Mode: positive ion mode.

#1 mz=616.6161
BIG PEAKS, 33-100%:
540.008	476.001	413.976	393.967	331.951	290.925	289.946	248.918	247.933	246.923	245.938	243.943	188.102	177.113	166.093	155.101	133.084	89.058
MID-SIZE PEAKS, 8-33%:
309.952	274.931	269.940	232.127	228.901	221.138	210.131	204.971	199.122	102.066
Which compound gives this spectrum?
Likely inorganic or metal-containing ion. A better scan would help confirm this. Estimated probability 0.78. Observed at 4.1 min.

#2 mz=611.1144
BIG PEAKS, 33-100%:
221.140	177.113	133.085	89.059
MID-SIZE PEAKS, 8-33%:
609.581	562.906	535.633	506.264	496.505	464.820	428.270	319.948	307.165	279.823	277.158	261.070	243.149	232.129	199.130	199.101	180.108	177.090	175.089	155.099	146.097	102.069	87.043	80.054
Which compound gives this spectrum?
Small ions: 146.097 C10H12N+, 89.059 C4H9O2+, 87.043 C4H7O2+. Observed at 4.1 min.

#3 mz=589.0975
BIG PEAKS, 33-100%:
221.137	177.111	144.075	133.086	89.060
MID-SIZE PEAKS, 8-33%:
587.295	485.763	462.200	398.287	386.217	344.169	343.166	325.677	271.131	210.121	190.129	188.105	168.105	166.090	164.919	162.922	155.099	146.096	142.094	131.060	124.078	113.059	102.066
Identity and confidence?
Small ions: 146.096 C10H12N+, 89.060 C4H9O2+. Observed at 4.0 min.

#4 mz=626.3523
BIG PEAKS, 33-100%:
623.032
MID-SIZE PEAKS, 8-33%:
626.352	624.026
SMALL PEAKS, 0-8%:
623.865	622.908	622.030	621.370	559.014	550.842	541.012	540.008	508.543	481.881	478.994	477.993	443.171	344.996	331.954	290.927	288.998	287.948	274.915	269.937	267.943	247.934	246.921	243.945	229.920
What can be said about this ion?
Tentative composition C30H53NNaO11+. This ion alone may not settle the call. Some main peaks are unassigned, so the spectrum may be mixed. Observed at 3.5 min.

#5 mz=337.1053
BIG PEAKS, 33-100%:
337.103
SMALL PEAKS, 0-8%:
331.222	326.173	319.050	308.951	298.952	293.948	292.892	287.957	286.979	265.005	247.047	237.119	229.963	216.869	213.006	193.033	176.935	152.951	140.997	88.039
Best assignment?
Tentative composition C18H18NaO5+. This ion alone may not settle the call. Observed at 3.5 min.

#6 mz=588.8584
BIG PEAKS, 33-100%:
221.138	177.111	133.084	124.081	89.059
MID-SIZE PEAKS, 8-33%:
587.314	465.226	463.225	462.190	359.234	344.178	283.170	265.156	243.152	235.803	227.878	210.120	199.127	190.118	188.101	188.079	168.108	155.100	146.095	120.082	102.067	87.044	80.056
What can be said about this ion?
Small ions: 89.059 C4H9O2+, 87.044 C4H7O2+. Observed at 4.0 min.

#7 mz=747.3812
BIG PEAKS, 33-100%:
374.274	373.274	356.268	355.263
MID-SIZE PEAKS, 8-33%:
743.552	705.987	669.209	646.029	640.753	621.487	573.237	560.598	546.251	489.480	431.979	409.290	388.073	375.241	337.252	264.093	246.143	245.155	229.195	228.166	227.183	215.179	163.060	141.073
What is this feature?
C36H59O16+; most likely C36H58O16 as [M+H]+. No structure assigned. Likely class: Steroids and steroid derivatives. Estimated probability 0.80. Observed at 3.9 min.
Peaks:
573.237 C23H41O16+
409.290 C31H37+
373.274 C24H37O3+
355.263 C24H35O2+
337.252 C24H33O+
245.155 C16H21O2+
229.195 C17H25+
215.179 C16H23+
163.060 C6H11O5+
Ranked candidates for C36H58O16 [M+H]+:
CC(CCC(=O)O)C1CCC2C3C(O)CC4CC(OC5OC(C(=O)O)C(O)C(OC6OC(CO)C(O)C(O)C6O)C5O)CCC4(C)C3CC(O)C12C (in silico) 0.09
CC(CCC(=O)O)C1CCC2C3C(O)CC4CC(OC5OC(CO)C(O)C(OC6OC(C(=O)O)C(O)C(O)C6O)C5O)CCC4(C)C3CCC12CO (in silico) 0.03
something else 0.88

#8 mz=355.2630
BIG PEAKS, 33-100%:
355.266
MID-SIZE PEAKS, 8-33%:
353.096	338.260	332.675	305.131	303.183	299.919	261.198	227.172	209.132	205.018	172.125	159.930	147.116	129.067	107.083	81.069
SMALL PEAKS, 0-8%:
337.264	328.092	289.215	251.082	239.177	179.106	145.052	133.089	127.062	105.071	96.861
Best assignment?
Tentative composition C24H35O2+. Observed at 4.0 min.

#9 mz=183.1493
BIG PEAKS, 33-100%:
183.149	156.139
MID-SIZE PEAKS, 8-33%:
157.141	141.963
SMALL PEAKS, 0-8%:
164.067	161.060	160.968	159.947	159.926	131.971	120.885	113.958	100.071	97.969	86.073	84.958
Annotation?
C10H19N2O+; most likely C10H18N2O as [M+H]+. No structure assigned. A better scan would help confirm this. Estimated probability 0.91. Observed at 3.0 min.
Peaks:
183.149 precursor
156.139 C9H18NO+

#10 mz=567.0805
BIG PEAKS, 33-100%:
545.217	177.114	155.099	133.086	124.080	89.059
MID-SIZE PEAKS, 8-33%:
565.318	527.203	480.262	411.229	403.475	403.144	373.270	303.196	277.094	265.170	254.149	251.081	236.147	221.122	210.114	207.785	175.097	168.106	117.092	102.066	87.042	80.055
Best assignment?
Small ions: 117.092 C6H13O2+, 89.059 C4H9O2+. Observed at 4.0 min.

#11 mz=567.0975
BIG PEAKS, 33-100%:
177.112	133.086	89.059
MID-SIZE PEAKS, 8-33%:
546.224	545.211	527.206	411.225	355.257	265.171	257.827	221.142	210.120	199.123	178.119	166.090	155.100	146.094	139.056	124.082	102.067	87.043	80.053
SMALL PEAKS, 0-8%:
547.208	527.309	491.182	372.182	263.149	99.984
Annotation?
Small ions: 89.059 C4H9O2+, 87.043 C4H7O2+. Observed at 4.0 min.

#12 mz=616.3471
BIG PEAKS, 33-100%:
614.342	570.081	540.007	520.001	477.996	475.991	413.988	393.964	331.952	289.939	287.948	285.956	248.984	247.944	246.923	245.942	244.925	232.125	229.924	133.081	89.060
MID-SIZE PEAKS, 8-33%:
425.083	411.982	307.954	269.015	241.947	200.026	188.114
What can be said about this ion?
Tentative composition C35H46N5O5+. A better scan would help confirm this. Some main peaks are unassigned, so the spectrum may be mixed. Observed at 3.8 min.

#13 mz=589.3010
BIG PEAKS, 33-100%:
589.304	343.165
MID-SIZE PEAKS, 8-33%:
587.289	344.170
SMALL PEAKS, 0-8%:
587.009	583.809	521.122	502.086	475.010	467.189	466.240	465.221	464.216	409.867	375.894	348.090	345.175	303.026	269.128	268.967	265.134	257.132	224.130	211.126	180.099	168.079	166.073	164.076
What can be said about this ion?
Tentatively C=CC1=C(C)C(CC2=NC(=Cc3[nH]c(CC4NC(=O)C(C)=C4CC)c(C)c3CCC(=O)O)C(CCC(=O)O)=C2C)NC1=O (C33H40N4O6, [M+H]+). Likely class: Tetrapyrroles and derivatives. Estimated probability 0.56. Observed at 3.6 min.
Peaks:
589.304 precursor
465.221 C30H29N2O3+
464.216 C26H30N3O5+
343.165 C19H23N2O4+
257.132 C20H17+
Ranked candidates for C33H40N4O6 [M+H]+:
C=CC1=C(C)C(CC2=NC(=Cc3[nH]c(CC4NC(=O)C(C)=C4CC)c(C)c3CCC(=O)O)C(CCC(=O)O)=C2C)NC1=O 0.56
something else 0.44

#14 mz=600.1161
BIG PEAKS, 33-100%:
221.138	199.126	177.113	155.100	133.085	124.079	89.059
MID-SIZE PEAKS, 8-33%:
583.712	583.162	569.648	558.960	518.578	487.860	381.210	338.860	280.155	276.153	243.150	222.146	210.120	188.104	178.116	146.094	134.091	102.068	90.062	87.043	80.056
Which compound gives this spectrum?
Small ions: 89.059 C4H9O2+, 87.043 C4H7O2+. Observed at 4.1 min.

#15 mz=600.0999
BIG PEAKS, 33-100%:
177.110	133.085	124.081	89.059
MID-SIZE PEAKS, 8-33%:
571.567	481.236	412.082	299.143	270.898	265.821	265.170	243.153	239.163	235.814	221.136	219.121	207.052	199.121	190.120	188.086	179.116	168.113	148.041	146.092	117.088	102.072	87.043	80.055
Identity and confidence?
Small ions: 89.059 C4H9O2+, 87.043 C4H7O2+. Observed at 4.0 min.

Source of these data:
Species: Homo sapiens
Acquired on: impact
This injection: method: C18 reverse phase, ESI positive, Maxis Impact HD; time: day 2; material: feces; clinical group: healthy; extract: ethanol-water (9:1)
Project: Malawi Legume Study
Keywords: Stool, metabolomics
